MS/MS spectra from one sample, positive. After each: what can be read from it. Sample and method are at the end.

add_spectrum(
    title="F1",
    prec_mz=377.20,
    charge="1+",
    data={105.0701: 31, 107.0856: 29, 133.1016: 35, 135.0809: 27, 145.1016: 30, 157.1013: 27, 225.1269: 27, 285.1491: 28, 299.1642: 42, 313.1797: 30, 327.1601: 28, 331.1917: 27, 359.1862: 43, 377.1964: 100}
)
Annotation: Probably not a sample metabolite as such: calcium adduct ion, CaC17H36NO3Cl+. (p = 0.51). Observed at 7.9 min.

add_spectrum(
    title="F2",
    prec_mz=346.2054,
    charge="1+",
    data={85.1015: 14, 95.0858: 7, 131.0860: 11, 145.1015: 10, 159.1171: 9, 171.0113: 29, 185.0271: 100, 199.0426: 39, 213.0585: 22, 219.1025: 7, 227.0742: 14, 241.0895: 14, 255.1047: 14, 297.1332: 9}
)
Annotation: Small ions: 159.1171 C12H15+, 145.1015 C11H13+, 131.0860 C10H11+, 95.0858 C7H11+, 85.1015 C6H13+. Observed at 7.7 min.

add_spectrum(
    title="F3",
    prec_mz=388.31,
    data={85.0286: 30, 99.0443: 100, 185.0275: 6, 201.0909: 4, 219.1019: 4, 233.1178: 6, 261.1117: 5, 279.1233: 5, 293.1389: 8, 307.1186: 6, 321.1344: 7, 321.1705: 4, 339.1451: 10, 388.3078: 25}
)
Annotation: Small ions: 99.0443 C5H7O2+, 85.0286 C4H5O2+. Observed at 7.7 min.

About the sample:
Source given for the study: environmental samples
Acquired on: Q Exactive
Preparation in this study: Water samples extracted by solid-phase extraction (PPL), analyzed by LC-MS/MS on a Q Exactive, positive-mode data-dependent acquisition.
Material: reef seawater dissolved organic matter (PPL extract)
Extract: solid-phase extraction (PPL)
Setting: coral reef, Moorea
Title: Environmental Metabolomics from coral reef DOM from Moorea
